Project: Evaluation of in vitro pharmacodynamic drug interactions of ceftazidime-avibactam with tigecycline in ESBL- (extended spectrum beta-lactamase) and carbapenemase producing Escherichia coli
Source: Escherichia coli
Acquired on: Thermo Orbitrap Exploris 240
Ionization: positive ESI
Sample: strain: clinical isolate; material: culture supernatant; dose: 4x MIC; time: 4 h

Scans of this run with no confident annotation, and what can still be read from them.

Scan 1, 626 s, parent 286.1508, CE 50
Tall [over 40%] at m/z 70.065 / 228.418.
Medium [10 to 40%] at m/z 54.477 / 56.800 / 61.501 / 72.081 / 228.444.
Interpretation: Composition C11H20N5O4+; not identified further. A better scan would help confirm this. Much of the strong signal is not assigned to this ion.

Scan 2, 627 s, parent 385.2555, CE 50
Tall [over 40%] at m/z 70.065 [C4H8N+] / 110.071 [C5H8N3+].
Medium [10 to 40%] at m/z 86.096 [C5H12N+] / 111.075 / 156.077 [C6H10N3O2+] / 157.080 / 169.045 / 175.121 / 233.816 / 302.931.
Interpretation: C17H33N6O4+; most likely C17H32N6O4 as [M+H]+. No structure assigned. The spectrum may be mixed.

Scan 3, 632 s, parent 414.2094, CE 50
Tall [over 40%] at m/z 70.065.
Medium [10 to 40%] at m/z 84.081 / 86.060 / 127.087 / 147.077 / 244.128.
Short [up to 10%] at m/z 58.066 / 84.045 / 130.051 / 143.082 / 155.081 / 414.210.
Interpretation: Fragments with one fitting formula: 155.081 C7H11N2O2+, 147.077 C5H11N2O3+, 143.082 C6H11N2O2+, 127.087 C6H11N2O+, 86.060 C4H8NO+, 84.081 C5H10N+, 84.045 C4H6NO+, 70.065 C4H8N+. Commonly read as 84.081 (lysine or pipecolate immonium), 70.065 (proline immonium), though other structures fit. Candidate ion formulas, none certain: C16H28N7O6+ (score 0.21, explains 81%). The spectrum may be mixed.

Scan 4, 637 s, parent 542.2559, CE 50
Tall [over 40%] at m/z 70.065 [C4H8N+].
Medium [10 to 40%] at m/z 86.060 [C4H8NO+] / 127.087 [C6H11N2O+] / 244.129 [C10H18N3O4+].
Short [up to 10%] at m/z 102.997 / 168.060 / 216.849.
Interpretation: Ion formula probably C22H36N7O9+.

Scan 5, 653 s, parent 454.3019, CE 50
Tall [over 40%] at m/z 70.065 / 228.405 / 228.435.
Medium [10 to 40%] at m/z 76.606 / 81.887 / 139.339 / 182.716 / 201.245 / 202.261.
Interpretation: Composition C22H40N5O5+; not identified further. A better scan would help confirm this. Much of the strong signal is not assigned to this ion.

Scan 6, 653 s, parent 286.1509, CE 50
Tall [over 40%] at m/z 70.065 [C4H8N+] / 110.072 [C5H8N3+] / 156.077 [C6H10N3O2+].
Medium [10 to 40%] at m/z 56.050 [C3H6N+] / 204.870.
Interpretation: Composition C11H20N5O4+; not identified further. Class: Carboxylic acids and derivatives.
Possible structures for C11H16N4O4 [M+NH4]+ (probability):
  N-Acetyl-L-carnosine, CC(=O)NCCC(=O)NC(Cc1cnc[nH]1)C(=O)O 30%
  something else 70%

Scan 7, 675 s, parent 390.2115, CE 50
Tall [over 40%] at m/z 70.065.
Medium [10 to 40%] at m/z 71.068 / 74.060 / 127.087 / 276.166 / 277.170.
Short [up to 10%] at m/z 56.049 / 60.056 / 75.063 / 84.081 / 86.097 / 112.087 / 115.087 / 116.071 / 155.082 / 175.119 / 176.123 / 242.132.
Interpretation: Fragments with one fitting formula: 127.087 C6H11N2O+, 116.071 C5H10NO2+, 112.087 C5H10N3+, 86.097 C5H12N+, 84.081 C5H10N+, 74.060 C3H8NO+, 70.065 C4H8N+, 56.049 C3H6N+. Commonly read as 70.065 (proline immonium), though other structures fit. The spectrum may be mixed.

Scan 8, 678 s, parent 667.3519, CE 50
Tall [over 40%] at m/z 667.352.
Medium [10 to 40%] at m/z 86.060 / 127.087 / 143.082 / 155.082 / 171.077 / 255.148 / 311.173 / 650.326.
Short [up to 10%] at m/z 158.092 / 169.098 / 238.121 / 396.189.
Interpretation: Losses from the precursor: NH3 to 650.326. Fragments with one fitting formula: 171.077 C7H11N2O3+, 169.098 C8H13N2O2+, 158.092 C6H12N3O2+, 155.082 C7H11N2O2+, 143.082 C6H11N2O2+, 127.087 C6H11N2O+, 86.060 C4H8NO+. Candidate ion formulas, none certain: C36H51N4O6S+ (score 0.26, explains 94%).

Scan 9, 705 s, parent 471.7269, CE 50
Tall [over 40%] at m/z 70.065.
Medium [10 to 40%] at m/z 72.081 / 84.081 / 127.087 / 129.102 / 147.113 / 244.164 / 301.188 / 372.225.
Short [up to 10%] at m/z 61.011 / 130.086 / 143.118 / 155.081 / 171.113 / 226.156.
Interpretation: Fragments with one fitting formula: 171.113 C8H15N2O2+, 155.081 C7H11N2O2+, 130.086 C6H12NO2+, 129.102 C6H13N2O+, 127.087 C6H11N2O+, 84.081 C5H10N+, 72.081 C4H10N+, 70.065 C4H8N+. Commonly read as 84.081 (lysine or pipecolate immonium), 70.065 (proline immonium), though other structures fit. The spectrum may be mixed.

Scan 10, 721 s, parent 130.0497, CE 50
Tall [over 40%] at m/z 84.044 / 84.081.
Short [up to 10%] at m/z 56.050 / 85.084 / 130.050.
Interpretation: Composition C5H8NO3+; not identified further. Possibly formed in the source. Much of the strong signal is not assigned to this ion. The spectrum may be mixed.

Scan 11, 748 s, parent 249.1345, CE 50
Tall [over 40%] at m/z 84.081 [C5H10N+] / 110.071 [C5H8N3+] / 249.134 [precursor].
Medium [10 to 40%] at m/z 72.081 [C4H10N+] / 74.060 [C3H8NO+] / 81.045 [C4H5N2+] / 82.053 / 83.061 [C4H7N2+] / 84.044 [C4H6NO+] / 95.060 [C5H7N2+] / 176.119 [C10H14N3+ (loss of C2H3NO2)] / 221.139.
Short [up to 10%] at m/z 151.087 [C8H11N2O+ (loss of C4H6N2O)] / 163.087 [C9H11N2O+ (loss of C3H6N2O)] / 166.062 [C7H8N3O2+ (loss of C5H9N)] / 230.808.
Interpretation: C12H17N4O2+; most likely C12H16N4O2 as [M+H]+. No structure assigned. The spectrum may be mixed.
Possible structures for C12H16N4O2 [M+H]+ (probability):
  Histidylproline diketopiperazine, O=C1NC(Cc2cnc[nH]2)C(=O)N2CCCCC12 34%
  O=C1NC2(CCCC2)C(=O)NC1Cc1cnc[nH]1 (in silico) 8%
  something else 58%

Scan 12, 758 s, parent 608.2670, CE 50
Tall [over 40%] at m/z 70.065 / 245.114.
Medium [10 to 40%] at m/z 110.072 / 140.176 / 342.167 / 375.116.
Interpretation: Fragments with one fitting formula: 110.072 C5H8N3+, 70.065 C4H8N+. Commonly read as 110.072 (histidine immonium), 70.065 (proline immonium), though other structures fit.

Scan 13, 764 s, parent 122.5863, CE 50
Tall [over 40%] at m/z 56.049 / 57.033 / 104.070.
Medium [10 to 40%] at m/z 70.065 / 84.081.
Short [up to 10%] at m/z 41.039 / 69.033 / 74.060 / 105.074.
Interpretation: Unassigned. The spectrum may be mixed.

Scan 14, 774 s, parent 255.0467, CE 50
Tall [over 40%] at m/z 70.065 [C4H8N+] / 84.081 [C5H10N+] / 88.022 [C3H6NS+] / 126.055 [C6H8NO2+].
Medium [10 to 40%] at m/z 50.953 / 65.036 / 77.918 / 86.097 [C5H12N+] / 90.005 / 107.144.
Interpretation: C7H15N2O4S2+; most likely C7H14N2O4S2 as [M+H]+. No structure assigned. Class: Carboxylic acids and derivatives. A better scan would help confirm this.
Possible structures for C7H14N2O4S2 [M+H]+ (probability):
  Djenkolic Acid, NC(CSCSCC(N)C(=O)O)C(=O)O 37%
  NC(CCSSCC(N)C(=O)O)C(=O)O 5%
  something else 58%

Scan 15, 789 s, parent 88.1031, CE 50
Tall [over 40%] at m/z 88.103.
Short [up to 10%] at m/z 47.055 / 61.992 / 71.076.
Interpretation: Ion formula probably C5H12N+. What was isolated is the M+2 isotope of that ion.

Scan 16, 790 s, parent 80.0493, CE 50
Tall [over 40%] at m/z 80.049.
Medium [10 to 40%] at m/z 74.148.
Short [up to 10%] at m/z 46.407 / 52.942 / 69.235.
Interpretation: Ion formula probably C5H6N+. This ion alone may not settle the call.

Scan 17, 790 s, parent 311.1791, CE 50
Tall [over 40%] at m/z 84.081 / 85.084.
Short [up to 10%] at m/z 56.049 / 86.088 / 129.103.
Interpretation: Tentatively H-Lys-Tyr-OH, NCCCCC(N)C(=O)NC(Cc1ccc(O)cc1)C(=O)O or a related isomer (C15H23N3O4, [M+H]+). Class: Carboxylic acids and derivatives. What was isolated is the M+1 isotope of that ion.

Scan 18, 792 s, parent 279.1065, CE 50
Tall [over 40%] at m/z 63.057 / 70.065 [C4H8N+] / 84.081 [C5H10N+] / 86.096 [C5H12N+] / 120.081 [C8H10N+] / 178.060 / 183.965.
Interpretation: Tentatively Thr-His, CC(O)C(N)C(=O)NC(Cc1cnc[nH]1)C(=O)O or a related isomer (C10H16N4O4, [M+Na]+). This ion alone may not settle the call.

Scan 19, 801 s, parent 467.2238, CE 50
Tall [over 40%] at m/z 70.065 [C4H8N+].
Medium [10 to 40%] at m/z 136.076 [C8H10NO+] / 275.148 [C13H23O6+] / 467.230.
Short [up to 10%] at m/z 74.932 / 88.924 / 112.088 [C5H10N3+] / 288.944 / 321.155 [C15H21N4O4+] / 450.197 [C20H28N5O7+ (loss of NH3)].
Interpretation: Tentatively Arg-Tyr-Glu, NC(N)=NCCCC(N)C(=O)NC(Cc1ccc(O)cc1)C(=O)NC(CCC(=O)O)C(=O)O or a related isomer (C20H30N6O7, [M+H]+).
Possible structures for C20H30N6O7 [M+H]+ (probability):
  Arg-Tyr-Glu, NC(N)=NCCCC(N)C(=O)NC(Cc1ccc(O)cc1)C(=O)NC(CCC(=O)O)C(=O)O 30%
  something else 70%

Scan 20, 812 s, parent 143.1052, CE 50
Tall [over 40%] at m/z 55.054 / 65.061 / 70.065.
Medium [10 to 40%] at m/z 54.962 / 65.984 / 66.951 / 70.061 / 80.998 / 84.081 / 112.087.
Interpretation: Fragments with one fitting formula: 112.087 C5H10N3+, 84.081 C5H10N+, 70.065 C4H8N+, 55.054 C4H7+. Commonly read as 84.081 (lysine or pipecolate immonium), 70.065 (proline immonium), though other structures fit.

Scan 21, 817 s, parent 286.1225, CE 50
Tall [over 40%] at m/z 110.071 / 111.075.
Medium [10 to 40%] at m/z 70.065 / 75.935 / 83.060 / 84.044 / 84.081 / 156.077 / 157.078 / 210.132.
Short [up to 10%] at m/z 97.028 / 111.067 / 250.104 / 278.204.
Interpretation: C11H17N4O5+; most likely C11H16N4O5 as [M+H]+. No structure assigned. What was isolated is the M+1 isotope of that ion.

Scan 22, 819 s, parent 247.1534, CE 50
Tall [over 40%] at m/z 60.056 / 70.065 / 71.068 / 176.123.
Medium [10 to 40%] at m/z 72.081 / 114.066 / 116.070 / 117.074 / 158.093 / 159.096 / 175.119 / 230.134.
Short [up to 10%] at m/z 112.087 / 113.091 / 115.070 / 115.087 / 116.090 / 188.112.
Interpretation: Fragments with one fitting formula: 158.093 C6H12N3O2+, 115.087 C5H11N2O+, 114.066 C4H8N3O+, 112.087 C5H10N3+, 72.081 C4H10N+, 70.065 C4H8N+. Commonly read as 70.065 (proline immonium), though other structures fit. The spectrum may be mixed.

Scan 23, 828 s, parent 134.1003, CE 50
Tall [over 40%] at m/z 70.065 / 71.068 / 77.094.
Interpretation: Composition C5H13N2O2+; not identified further. What was isolated is the M+1 isotope of that ion.

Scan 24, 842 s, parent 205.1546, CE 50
Tall [over 40%] at m/z 84.081 [C5H10N+] / 86.097 [C5H12N+].
Medium [10 to 40%] at m/z 53.899 / 69.070 [C5H9+] / 136.110.
Interpretation: C9H21N2O3+; most likely C9H20N2O3 as [M+H]+. No structure assigned. Class: Carboxylic acids and derivatives.

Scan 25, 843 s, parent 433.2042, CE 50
Tall [over 40%] at m/z 70.065 [C4H8N+] / 84.044 [C4H6NO+] / 102.055 [C4H8NO2+] / 137.838 / 238.245 / 301.963.
Medium [10 to 40%] at m/z 207.063 [C7H7N6O2+].
Interpretation: Tentatively glutamylglutamylarginine, NC(N)=NCCCC(NC(=O)C(CCC(=O)O)NC(=O)C(N)CCC(=O)O)C(=O)O or a related isomer (C16H28N6O8, [M+H]+). A better scan would help confirm this.
Possible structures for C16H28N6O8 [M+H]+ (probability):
  glutamylglutamylarginine, NC(N)=NCCCC(NC(=O)C(CCC(=O)O)NC(=O)C(N)CCC(=O)O)C(=O)O 12%
  something else 88%
